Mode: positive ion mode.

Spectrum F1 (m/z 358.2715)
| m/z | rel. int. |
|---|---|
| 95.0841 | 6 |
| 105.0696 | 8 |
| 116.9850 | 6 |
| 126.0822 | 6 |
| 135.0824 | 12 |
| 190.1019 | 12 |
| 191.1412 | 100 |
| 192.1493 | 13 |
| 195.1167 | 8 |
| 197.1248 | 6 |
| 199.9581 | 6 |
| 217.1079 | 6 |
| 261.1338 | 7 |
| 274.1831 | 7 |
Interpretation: Tentative composition C23H36NO2+. A better scan would help confirm this. It comes off at 6.8 min.

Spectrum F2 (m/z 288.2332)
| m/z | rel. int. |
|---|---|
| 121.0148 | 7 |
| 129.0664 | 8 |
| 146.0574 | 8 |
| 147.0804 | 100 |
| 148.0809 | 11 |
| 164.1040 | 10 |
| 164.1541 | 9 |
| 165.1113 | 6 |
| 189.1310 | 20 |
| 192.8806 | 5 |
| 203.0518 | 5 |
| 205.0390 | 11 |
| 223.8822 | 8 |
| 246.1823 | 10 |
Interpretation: Tentative composition C19H30NO+. A better scan would help confirm this. It comes off at 6.2 min.
Assigned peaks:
  m/z 147.0804 C10H11O+

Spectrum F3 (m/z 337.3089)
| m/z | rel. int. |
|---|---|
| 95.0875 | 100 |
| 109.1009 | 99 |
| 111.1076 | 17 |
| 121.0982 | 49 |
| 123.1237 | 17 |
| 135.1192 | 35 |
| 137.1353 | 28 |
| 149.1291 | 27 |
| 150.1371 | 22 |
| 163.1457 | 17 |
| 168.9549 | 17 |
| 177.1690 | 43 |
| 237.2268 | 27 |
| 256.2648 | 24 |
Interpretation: The ion is C22H41O2+. Much of the strong signal is not assigned to this ion. It comes off at 6.7 min.

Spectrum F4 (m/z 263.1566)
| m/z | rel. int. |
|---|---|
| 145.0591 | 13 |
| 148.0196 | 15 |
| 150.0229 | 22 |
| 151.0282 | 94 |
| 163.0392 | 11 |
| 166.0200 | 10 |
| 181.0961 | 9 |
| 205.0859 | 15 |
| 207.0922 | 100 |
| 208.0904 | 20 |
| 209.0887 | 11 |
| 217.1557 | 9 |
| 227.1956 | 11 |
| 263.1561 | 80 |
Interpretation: Tentative composition C15H23N2S+. A better scan would help confirm this. Much of the strong signal is not assigned to this ion. It comes off at 6.4 min.

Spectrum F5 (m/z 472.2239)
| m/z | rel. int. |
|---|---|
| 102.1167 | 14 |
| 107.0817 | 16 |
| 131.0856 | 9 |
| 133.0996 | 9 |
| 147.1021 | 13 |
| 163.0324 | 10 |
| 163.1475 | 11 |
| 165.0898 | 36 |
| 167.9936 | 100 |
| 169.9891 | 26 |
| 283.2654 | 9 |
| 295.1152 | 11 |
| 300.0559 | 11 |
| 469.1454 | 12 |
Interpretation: Small ions: 131.0856 C10H11+. It comes off at 7.5 min.

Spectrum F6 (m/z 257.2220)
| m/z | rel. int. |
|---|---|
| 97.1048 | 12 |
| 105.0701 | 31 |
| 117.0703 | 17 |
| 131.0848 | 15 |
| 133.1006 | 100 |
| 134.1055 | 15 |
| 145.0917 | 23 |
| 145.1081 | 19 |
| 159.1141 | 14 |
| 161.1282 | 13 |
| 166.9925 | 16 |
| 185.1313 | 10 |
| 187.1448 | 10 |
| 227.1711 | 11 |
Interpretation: Ranked ion formulas (unconfirmed): C14H29N2O2+ (score 0.33, explains 52%). It comes off at 7.0 min.

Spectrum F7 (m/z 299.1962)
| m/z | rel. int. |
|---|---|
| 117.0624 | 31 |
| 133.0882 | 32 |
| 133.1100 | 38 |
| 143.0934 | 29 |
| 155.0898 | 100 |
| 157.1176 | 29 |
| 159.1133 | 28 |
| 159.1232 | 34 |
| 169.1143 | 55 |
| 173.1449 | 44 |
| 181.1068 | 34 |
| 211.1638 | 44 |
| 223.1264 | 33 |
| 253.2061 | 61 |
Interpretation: Unassigned. It comes off at 6.6 min.

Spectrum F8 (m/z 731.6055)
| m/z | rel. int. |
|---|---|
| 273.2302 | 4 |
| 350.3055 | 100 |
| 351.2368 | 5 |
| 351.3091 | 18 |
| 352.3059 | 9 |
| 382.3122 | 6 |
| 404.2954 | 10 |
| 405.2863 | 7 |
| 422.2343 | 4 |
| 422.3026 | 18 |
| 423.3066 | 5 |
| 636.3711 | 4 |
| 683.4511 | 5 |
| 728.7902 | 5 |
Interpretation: Tentative composition C41H84N2O6P+. It comes off at 7.5 min.
Assigned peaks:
  m/z 350.3055 C22H40NO2+
  m/z 382.3122 C26H40NO+
  m/z 404.2954 C21H43NO4P+
  m/z 405.2863 C20H42N2O4P+
  m/z 422.3026 C21H45NO5P+

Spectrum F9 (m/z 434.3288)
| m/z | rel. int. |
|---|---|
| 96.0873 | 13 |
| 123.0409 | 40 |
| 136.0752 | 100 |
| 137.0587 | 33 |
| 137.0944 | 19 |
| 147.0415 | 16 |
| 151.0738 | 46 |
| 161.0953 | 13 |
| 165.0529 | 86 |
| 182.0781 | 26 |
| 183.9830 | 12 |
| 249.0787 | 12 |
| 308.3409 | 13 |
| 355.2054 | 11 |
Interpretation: [M+H]+ of C26H43NO4; a weak lead is 2-(heptadecanoylamino)-3-(4-hydroxyphenyl)propanoic acid, CCCCCCCCCCCCCCCCC(=O)NC(Cc1ccc(O)cc1)C(=O)O or something close to it. Much of the strong signal is not assigned to this ion. It comes off at 7.2 min.

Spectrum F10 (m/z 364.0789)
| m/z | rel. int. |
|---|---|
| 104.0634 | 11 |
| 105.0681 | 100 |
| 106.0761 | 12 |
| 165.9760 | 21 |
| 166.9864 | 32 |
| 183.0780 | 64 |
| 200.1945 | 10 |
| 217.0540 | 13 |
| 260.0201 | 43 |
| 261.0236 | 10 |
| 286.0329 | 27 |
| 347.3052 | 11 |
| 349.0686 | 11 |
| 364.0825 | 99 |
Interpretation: Neutral losses: C6H6 to 286.0329. Ranked ion formulas (unconfirmed): C18H15NNaO6+ (score 0.14, explains 85%). It comes off at 6.5 min.

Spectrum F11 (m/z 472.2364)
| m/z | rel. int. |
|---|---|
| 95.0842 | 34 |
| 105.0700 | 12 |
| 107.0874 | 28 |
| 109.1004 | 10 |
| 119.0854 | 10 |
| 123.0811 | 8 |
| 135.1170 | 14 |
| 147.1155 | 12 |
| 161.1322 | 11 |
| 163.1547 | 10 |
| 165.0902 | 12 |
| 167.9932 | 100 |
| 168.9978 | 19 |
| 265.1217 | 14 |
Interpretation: Small ions: 163.1547 C6H19N4O+, 161.1322 C12H17+, 135.1170 C10H15+, 119.0854 C9H11+, 105.0700 C8H9+. It comes off at 7.5 min.

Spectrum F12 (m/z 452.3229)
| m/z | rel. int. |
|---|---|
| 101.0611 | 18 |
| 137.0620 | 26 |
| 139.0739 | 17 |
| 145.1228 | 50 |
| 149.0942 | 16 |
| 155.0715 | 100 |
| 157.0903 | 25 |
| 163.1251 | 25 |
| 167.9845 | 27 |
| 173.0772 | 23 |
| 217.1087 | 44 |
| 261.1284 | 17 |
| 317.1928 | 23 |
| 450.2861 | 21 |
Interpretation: [M+NH4]+ of C22H42O8; a weak lead is Bis[2-(2-butoxyethoxy)ethyl] hexandioate, CCCCOCCOCCOC(=O)CCCCC(=O)OCCOCCOCCCC or something close to it. It comes off at 6.2 min.

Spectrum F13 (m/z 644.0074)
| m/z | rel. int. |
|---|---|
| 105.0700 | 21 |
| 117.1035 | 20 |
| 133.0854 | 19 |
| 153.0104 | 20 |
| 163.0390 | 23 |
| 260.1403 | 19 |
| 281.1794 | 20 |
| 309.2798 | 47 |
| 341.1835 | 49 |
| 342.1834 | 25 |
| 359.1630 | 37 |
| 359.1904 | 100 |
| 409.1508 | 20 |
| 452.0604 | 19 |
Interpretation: Small ions: 117.1035 C5H13N2O+, 105.0700 C8H9+. It comes off at 7.0 min.

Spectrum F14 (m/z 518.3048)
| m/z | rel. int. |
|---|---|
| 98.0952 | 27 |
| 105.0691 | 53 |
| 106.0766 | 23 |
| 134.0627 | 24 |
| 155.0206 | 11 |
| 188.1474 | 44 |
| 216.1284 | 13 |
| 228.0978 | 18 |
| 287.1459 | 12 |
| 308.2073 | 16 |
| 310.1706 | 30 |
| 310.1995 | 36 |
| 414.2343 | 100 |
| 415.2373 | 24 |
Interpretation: Ranked ion formulas (unconfirmed): C28H44N3O4S+ (score 0.09, explains 82%). It comes off at 7.0 min.

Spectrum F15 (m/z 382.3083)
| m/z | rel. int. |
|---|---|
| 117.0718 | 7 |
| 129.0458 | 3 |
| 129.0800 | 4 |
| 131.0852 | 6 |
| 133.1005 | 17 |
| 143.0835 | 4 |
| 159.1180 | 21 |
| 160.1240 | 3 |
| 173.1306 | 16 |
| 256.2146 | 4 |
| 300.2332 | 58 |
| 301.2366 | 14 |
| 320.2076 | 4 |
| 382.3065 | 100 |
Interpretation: Small ions: 159.1180 C12H15+, 131.0852 C10H11+. It comes off at 7.6 min.

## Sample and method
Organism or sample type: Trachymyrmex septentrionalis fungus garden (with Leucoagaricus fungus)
Mass spectrometer: maXis
Setting: North Carolina (colony collection site)
Material: fungus garden
Method: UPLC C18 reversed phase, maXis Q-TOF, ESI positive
Health: healthy
Latitude and longitude as deposited: 34.39 N, 79.00 W
Extract: dichloromethane-methanol 2:1
Data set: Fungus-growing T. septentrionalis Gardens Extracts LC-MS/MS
